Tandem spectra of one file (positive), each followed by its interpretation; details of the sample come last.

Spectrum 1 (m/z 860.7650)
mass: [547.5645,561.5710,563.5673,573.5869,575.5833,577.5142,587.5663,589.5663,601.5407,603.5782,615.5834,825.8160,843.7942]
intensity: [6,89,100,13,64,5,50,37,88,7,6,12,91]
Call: Tentative composition C54H102NO6+. RT 69.4 min.

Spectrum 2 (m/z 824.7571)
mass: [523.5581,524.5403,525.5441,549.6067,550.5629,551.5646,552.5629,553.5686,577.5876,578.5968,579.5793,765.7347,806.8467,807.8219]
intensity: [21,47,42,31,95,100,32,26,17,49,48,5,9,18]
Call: Tentative composition C51H100NO6+. The selected precursor is its M+2 isotope peak. RT 69.7 min.

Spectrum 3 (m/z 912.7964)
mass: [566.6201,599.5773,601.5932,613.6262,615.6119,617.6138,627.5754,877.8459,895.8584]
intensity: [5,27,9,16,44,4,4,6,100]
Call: The ion is C58H106NO6+. This scan alone may not settle the call. Some main peaks are unassigned, so the spectrum may be mixed. RT 69.7 min.

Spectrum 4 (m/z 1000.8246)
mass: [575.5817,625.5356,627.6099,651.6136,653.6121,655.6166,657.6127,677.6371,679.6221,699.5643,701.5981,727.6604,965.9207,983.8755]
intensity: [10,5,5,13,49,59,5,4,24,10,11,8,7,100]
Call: The ion is C65H110NO6+. This scan alone may not settle the call. RT 69.7 min.

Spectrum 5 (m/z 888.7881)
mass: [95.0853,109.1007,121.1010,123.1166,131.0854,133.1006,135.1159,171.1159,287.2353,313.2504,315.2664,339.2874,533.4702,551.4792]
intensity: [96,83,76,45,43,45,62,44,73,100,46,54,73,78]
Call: Small ions: 171.1159 C13H15+, 135.1159 C10H15+, 133.1006 C10H13+, 131.0854 C10H11+, 123.1166 C9H15+, 121.1010 C9H13+, 109.1007 C8H13+, 95.0853 C7H11+. RT 69.7 min.

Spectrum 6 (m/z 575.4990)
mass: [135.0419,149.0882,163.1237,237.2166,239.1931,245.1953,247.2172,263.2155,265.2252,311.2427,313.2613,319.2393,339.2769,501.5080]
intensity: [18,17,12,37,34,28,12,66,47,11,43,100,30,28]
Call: The ion is C37H67O4+. This scan alone may not settle the call. Some main peaks are unassigned, so the spectrum may be mixed. RT 69.9 min.

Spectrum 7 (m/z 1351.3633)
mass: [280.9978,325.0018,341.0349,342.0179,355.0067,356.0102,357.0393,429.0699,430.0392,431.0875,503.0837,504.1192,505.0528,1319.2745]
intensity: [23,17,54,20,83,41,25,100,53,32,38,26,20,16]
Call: Likely siloxane background ion. This scan alone may not settle the call. Estimated probability 0.93. RT 69.9 min.

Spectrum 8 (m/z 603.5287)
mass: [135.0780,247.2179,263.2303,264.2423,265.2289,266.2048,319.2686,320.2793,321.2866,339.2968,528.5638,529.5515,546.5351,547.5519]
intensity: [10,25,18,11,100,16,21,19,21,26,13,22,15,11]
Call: The ion is C39H71O4+. This scan alone may not settle the call. Some main peaks are unassigned, so the spectrum may be mixed. RT 70.1 min.

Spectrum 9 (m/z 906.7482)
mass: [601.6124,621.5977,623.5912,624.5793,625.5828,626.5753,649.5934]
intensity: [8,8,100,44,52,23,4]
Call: Tentative composition C58H100NO6+. This scan alone may not settle the call. RT 70.1 min.

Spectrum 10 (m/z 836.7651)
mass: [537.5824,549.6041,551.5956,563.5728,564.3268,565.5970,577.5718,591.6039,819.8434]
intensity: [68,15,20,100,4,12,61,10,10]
ann: [null,null,null,"C38H75O2+",null,null,null,"C40H79O2+",null]
Call: Tentative composition C52H102NO6+. Estimated probability 0.86. RT 70.1 min.

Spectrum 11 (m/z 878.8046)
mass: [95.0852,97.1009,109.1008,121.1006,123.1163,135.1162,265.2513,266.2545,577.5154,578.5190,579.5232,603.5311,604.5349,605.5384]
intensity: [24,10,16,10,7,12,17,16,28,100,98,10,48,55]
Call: Tentative composition C55H106NO6+. The selected precursor is its M+2 isotope peak. RT 70.5 min.

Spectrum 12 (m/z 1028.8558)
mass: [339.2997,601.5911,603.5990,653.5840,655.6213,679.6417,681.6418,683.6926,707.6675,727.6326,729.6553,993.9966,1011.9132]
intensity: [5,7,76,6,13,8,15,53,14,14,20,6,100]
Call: Tentative composition C67H114NO6+. This scan alone may not settle the call. RT 70.5 min.

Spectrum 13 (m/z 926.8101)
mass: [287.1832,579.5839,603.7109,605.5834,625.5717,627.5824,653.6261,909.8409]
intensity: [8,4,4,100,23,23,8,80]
ann: ["C15H27O5+","C42H75+",null,"C40H77O3+","C39H77O5+",null,null,null]
Call: Tentative composition C59H108NO6+. RT 70.6 min.

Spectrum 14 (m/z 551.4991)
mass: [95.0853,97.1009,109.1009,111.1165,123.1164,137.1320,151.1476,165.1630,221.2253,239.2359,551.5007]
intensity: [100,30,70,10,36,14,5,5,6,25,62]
ann: ["C7H11+","C7H13+","C8H13+","C8H15+","C9H15+","C10H17+","C11H19+","C12H21+","C16H29+","C16H31O+","C35H67O4+ precursor"]
Call: The ion is C35H67O4+. Likely class: Glycerolipids. Estimated probability 1.00. RT 70.7 min.

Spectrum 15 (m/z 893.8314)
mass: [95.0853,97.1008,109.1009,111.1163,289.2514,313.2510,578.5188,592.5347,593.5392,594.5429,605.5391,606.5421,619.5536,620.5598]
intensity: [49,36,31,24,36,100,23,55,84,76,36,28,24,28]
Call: Small ions: 111.1163 C8H15+, 109.1009 C8H13+, 97.1008 C7H13+, 95.0853 C7H11+. RT 71.1 min.

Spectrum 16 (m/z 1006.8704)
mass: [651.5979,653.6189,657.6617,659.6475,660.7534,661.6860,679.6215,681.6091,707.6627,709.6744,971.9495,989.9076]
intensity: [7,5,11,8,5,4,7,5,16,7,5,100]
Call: The ion is C65H116NO6+. This scan alone may not settle the call. Some main peaks are unassigned, so the spectrum may be mixed. RT 71.3 min.

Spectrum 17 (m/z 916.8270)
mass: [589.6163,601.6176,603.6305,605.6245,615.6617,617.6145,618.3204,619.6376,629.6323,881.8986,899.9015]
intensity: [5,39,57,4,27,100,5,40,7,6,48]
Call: Tentative composition C58H110NO6+. RT 71.3 min.

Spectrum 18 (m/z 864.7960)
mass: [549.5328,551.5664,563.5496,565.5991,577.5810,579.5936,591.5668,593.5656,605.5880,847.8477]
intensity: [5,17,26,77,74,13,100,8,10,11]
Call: The ion is C54H106NO6+. This scan alone may not settle the call. RT 71.3 min.

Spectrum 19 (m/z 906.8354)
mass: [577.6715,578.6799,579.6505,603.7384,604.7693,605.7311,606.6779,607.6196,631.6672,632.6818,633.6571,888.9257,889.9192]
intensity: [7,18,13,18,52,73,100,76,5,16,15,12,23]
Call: The ion is C57H110NO6+. The selected precursor is its M+2 isotope peak. RT 71.3 min.

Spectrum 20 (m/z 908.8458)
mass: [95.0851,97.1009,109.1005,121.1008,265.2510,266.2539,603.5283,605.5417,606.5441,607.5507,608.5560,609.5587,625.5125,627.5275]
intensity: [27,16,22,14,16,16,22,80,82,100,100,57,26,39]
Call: Small ions: 121.1008 C9H13+, 109.1005 C8H13+, 97.1009 C7H13+, 95.0851 C7H11+. RT 71.5 min.

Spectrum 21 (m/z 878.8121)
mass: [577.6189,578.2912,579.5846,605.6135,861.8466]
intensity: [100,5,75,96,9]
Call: The ion is C55H108NO6+. This scan alone may not settle the call. RT 71.5 min.

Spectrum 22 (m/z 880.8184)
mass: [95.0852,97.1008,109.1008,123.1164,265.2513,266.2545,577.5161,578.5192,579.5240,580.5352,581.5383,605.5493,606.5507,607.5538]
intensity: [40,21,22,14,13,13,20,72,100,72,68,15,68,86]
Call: Tentative composition C55H108NO6+. The selected precursor is its M+2 isotope peak. RT 71.6 min.

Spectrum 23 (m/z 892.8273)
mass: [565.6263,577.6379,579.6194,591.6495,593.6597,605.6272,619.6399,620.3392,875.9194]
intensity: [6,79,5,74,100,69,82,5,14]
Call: Tentative composition C56H110NO6+. RT 71.6 min.

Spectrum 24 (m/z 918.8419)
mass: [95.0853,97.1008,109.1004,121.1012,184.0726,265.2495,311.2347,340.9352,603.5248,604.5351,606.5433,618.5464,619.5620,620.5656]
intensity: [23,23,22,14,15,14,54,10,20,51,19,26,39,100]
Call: The ion is C58H112NO6+. RT 71.7 min.

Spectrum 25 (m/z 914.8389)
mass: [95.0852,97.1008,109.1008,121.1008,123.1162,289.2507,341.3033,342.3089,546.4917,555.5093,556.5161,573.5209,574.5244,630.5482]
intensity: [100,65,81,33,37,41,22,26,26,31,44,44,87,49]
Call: Small ions: 123.1162 C9H15+, 121.1008 C9H13+, 109.1008 C8H13+, 97.1008 C7H13+, 95.0852 C7H11+. RT 71.7 min.

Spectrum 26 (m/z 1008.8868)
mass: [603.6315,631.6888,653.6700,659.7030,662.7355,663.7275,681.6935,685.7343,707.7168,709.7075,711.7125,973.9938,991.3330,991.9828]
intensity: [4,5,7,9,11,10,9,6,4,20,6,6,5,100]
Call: The ion is C65H118NO6+. This scan alone may not settle the call. Some main peaks are unassigned, so the spectrum may be mixed. RT 71.8 min.

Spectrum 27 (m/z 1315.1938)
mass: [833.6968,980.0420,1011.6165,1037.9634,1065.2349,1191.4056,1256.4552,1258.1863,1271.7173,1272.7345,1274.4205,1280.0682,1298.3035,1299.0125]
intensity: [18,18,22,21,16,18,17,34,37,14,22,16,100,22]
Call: Tentative composition C90H156NO4+. This ion alone may not settle the call. Some main peaks are unassigned, so the spectrum may be mixed. RT 71.8 min.

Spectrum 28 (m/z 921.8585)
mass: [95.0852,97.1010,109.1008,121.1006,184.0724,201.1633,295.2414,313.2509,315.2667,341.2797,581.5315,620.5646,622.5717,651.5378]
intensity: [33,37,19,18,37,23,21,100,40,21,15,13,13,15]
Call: Small ions: 121.1006 C9H13+, 109.1008 C8H13+, 97.1010 C7H13+, 95.0852 C7H11+. RT 71.9 min.

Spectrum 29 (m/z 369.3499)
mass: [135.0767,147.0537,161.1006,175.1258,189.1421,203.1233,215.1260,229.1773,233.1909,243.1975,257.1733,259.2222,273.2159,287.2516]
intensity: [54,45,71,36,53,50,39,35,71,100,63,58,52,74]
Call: The ion is C27H45+. This scan alone may not settle the call. Some main peaks are unassigned, so the spectrum may be mixed. RT 71.9 min.

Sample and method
Organism: Mus musculus
MS platform: LTQ Orbitrap Velos Pro
Method: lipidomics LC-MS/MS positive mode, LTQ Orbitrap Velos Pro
Time: 7 days
Material: lung
Data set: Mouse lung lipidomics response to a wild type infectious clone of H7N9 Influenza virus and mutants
Keywords: omics, lipidomics, H7N9
Repository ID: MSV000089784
